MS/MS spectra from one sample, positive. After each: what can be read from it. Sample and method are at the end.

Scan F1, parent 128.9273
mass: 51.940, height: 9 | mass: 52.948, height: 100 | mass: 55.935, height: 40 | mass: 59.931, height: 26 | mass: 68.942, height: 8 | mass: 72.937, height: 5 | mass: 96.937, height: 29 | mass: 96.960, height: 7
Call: Reads as inorganic or metal-containing ion. Eluted at 938 s.

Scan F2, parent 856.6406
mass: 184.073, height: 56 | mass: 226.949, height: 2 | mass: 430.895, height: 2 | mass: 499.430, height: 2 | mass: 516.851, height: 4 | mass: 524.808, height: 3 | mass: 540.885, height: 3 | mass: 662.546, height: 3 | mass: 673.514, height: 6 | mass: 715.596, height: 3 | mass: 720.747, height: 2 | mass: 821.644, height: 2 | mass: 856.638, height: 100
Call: A weak lead: PC 40:3;O, C48H90NO9P, [M+H]+. Eluted at 940 s.
Peaks:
  856.638: C48H91NO9P+ (precursor)
  715.596: C42H84O6P+
  673.514: C38H74O7P+
  662.546: C37H77NO6P+
  184.073: C5H15NO4P+

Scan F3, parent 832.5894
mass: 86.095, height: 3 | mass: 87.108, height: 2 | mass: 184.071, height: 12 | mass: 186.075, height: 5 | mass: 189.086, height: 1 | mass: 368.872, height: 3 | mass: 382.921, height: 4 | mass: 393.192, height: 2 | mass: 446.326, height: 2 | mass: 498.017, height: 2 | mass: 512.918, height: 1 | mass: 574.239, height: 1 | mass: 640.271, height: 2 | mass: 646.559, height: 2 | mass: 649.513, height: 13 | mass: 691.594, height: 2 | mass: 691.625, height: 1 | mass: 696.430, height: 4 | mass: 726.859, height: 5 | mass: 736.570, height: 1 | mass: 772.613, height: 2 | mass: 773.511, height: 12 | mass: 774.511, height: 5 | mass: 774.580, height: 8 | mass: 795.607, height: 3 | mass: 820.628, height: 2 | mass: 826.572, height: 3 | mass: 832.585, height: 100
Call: Tentative composition C46H84NNaO8P+. Another ion of the same compound would help confirm this. Eluted at 947 s.
Peaks:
  832.585: C46H84NNaO8P+ (precursor)
  774.511: C43H76NaO8P+•
  773.511: C43H75NaO8P+ (loss of C3H9N)
  186.075: C8H12NO4+
  86.095: C5H12N+

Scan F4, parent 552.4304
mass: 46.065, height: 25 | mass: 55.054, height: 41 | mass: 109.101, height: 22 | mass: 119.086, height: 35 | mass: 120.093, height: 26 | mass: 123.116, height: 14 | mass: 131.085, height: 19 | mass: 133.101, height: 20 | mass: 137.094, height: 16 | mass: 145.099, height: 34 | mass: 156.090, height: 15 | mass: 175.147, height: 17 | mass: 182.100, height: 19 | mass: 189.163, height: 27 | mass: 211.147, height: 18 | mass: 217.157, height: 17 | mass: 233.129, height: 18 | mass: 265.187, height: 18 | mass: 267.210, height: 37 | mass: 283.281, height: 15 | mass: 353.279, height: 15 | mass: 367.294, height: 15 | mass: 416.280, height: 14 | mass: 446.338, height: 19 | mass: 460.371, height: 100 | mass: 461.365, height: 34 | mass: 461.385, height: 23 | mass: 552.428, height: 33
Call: Precursor loses C3H9NO2 to 461.365. By mass alone: 133.101 C10H13+, 131.085 C10H11+, 119.086 C9H11+, 109.101 C8H13+, 55.054 C4H7+, 46.065 C2H8N+. Eluted at 950 s.

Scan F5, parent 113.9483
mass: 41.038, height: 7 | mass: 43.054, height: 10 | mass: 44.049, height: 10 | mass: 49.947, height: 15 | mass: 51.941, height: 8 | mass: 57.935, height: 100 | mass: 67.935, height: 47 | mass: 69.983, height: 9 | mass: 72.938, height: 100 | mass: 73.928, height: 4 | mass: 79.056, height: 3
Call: Reads as inorganic or metal-containing ion. Eluted at 951 s.

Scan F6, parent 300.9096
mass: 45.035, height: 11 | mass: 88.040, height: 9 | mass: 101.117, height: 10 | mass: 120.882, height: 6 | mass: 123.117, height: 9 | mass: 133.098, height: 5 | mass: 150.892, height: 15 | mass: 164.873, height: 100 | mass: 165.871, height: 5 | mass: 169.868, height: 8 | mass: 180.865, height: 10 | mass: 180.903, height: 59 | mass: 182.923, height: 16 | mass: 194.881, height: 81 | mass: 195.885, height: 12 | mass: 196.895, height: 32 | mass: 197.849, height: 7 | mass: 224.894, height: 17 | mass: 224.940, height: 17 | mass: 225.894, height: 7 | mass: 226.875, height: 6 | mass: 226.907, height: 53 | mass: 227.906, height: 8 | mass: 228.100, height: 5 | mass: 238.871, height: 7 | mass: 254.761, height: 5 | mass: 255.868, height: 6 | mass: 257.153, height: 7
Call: By mass alone: 88.040 C3H6NO2+. Eluted at 952 s.

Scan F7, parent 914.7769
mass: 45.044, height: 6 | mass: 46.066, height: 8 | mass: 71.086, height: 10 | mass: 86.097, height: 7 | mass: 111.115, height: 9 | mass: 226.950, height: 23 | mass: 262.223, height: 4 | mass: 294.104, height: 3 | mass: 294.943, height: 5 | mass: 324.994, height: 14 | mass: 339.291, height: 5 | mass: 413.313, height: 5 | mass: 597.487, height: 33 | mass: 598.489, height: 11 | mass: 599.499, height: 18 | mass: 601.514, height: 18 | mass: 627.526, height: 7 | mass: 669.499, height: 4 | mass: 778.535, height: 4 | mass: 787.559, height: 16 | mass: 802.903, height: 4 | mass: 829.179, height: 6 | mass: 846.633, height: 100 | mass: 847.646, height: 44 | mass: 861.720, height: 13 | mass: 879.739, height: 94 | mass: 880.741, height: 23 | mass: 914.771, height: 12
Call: The ion is C57H104NO7+. This scan alone may not settle the call. Eluted at 960 s.

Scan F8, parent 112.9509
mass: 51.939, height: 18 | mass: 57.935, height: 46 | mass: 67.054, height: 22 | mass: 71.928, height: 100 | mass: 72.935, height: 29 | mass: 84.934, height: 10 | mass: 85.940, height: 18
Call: Reads as inorganic or metal-containing ion. Eluted at 960 s.

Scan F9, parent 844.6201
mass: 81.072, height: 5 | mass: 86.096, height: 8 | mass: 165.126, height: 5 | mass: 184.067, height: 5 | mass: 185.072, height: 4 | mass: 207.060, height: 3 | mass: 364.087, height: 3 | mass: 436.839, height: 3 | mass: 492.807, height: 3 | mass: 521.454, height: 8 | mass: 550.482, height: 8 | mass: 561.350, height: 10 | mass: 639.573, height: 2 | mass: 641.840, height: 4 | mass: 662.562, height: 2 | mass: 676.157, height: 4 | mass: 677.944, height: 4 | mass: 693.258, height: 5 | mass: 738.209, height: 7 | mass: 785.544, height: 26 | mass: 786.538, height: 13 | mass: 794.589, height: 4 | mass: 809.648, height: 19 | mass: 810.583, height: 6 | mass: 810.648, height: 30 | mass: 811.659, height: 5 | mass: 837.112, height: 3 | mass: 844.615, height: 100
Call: Precursor loses C3H9N to 785.544. By mass alone: 86.096 C5H12N+. Possible markers: 86.096 (leucine or isoleucine immonium). Eluted at 962 s.

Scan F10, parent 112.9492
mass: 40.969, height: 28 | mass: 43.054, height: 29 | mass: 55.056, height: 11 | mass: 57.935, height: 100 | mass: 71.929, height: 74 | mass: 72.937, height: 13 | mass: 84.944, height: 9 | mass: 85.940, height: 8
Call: Reads as inorganic or metal-containing ion. Eluted at 962 s.

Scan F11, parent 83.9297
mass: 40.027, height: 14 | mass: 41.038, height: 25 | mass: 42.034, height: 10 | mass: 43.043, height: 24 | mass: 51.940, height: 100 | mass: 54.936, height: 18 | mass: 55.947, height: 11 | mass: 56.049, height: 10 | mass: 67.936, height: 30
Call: Unknown. Eluted at 964 s.

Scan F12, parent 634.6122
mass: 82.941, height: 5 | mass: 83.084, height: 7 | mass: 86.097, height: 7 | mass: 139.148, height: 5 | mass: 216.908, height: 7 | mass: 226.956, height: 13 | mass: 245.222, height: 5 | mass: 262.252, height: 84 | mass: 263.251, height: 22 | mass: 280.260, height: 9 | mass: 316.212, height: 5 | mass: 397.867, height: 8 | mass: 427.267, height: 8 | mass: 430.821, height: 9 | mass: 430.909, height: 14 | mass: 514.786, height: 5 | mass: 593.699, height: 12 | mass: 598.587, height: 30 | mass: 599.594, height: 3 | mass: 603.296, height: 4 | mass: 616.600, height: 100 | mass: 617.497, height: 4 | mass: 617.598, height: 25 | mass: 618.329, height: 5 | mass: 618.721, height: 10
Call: A weak lead: Cer 41:2;O2, C41H79NO3, [M+H]+. Eluted at 968 s.
Peaks:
  616.600: C41H78NO2+ (loss of H2O)
  598.587: C41H76NO+ (loss of 2 H2O)
  262.252: C18H32N+
  139.148: C10H19+
  86.097: C5H12N+

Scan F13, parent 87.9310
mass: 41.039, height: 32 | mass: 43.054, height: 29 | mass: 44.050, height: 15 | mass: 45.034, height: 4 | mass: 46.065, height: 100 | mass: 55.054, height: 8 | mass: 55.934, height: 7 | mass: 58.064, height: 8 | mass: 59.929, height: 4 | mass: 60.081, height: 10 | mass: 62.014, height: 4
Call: Unassigned. Eluted at 970 s.

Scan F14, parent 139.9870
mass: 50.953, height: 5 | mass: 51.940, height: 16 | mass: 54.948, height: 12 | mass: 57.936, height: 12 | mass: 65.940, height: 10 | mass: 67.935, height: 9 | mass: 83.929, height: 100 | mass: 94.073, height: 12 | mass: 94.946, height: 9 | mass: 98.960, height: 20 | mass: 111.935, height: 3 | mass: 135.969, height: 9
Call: Reads as inorganic or metal-containing ion. Eluted at 971 s.

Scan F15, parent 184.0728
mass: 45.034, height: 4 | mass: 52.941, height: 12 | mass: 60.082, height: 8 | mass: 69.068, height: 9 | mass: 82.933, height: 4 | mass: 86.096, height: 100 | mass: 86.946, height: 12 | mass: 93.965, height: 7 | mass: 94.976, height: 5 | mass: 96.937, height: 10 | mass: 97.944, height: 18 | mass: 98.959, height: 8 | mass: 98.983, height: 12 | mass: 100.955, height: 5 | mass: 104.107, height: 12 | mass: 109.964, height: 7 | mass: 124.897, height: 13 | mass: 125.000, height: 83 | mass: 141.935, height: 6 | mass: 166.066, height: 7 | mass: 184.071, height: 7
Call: Tentative composition C5H15NO4P+. Possibly formed in the source. Eluted at 972 s.
Peaks:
  125.000: C2H6O4P+ (loss of C3H9N)
  104.107: C5H14NO+ (loss of HPO3)
  86.096: C5H12N+ (loss of H3PO4)
  60.082: C3H10N+

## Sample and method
Organism: Homo sapiens
Mass spectrometer: 6545 Q-TOF LC/MS
Study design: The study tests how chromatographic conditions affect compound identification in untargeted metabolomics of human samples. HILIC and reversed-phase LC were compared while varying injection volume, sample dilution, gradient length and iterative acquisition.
Dose: 5 uL injection
Method: reversed-phase LC
Project: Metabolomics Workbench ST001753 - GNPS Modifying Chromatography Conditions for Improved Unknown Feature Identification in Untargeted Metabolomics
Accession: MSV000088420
